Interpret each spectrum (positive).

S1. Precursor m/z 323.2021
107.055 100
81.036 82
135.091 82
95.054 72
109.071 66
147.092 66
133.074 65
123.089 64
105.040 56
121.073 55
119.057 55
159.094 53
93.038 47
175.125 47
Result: Unknown. Retention 424 s.

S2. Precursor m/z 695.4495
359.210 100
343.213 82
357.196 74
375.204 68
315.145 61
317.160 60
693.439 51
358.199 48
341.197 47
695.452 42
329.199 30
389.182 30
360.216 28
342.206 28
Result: Tentative formulas, best first: C37H63N2O10+ 0.12. Retention 428 s.

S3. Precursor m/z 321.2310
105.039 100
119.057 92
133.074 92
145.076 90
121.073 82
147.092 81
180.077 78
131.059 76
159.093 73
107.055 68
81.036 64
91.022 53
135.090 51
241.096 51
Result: Small ions: 145.076 C9H9N2+. Retention 334 s.

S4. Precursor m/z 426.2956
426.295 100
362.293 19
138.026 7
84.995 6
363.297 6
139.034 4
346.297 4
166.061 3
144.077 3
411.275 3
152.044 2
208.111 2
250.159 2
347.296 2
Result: Small ions: 166.061 C7H8N3O2+, 144.077 C5H10N3O2+. Retention 409 s.

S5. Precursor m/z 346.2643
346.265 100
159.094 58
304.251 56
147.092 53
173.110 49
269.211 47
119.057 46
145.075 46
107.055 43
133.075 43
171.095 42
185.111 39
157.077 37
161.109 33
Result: Small ions: 145.075 C9H9N2+. Retention 327 s.

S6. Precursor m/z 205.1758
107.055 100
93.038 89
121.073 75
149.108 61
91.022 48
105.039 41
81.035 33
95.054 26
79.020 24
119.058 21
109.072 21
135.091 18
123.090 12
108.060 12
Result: Not annotated. Retention 357 s.

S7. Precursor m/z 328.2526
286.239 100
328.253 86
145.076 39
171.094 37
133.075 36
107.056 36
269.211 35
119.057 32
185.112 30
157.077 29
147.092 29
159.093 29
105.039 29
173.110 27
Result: No annotation. Retention 346 s.

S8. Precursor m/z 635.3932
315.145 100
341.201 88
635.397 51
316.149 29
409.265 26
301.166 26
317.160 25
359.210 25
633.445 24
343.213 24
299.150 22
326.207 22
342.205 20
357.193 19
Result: Unknown. Retention 428 s.

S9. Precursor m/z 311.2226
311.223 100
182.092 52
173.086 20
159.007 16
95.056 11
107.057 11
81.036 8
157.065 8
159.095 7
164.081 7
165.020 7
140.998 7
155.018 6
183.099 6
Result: Unknown. Retention 460 s.

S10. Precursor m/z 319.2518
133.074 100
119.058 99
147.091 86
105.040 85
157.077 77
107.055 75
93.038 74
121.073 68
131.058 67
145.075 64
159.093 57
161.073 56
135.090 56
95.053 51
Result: Unassigned. Retention 359 s.

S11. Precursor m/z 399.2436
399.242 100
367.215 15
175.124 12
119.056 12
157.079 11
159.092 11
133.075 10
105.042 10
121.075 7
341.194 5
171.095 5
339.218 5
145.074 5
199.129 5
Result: Ion formula probably C27H31N2O+. Retention 383 s.

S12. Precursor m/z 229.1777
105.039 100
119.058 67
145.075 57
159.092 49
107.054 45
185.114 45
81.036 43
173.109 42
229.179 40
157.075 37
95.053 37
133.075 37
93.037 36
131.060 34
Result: No confident match or formula. Retention 326 s.

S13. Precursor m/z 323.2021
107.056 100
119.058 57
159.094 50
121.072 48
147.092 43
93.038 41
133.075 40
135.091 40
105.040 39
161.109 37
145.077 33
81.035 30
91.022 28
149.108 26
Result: No annotation. Retention 381 s.

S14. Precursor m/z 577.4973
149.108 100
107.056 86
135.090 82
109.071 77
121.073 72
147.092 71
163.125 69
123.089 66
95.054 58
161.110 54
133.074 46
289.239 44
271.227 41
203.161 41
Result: No confident match or formula. Retention 461 s.

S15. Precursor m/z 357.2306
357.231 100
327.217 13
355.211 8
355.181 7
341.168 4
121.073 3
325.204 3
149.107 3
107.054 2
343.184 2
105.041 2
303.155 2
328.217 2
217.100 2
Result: Precursor loses CH4O to 325.204. Small ions: 149.107 C9H13N2+. Retention 324 s.

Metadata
Sample origin: Sarcophyton trocheliophorum
Mass spectrometer: maXis
Study design: Crude extracts of Sarcophyton soft corals collected around Palau were profiled by LC-MS/MS to explore cembranoid diterpene chemistry. Samples cover two species and genetic clades from several reef sites, alongside reference cembranoid standards and blanks.
Latitude and longitude as deposited: 7.31 N, 134.52 E
Material: soft coral crude extract
Setting: KB Channel
Method: C18 reverse phase, ESI positive, maXis
Extract: dichloromethane-methanol (1:1)
Project: Sarcophyton coral samples from Palau
Tags: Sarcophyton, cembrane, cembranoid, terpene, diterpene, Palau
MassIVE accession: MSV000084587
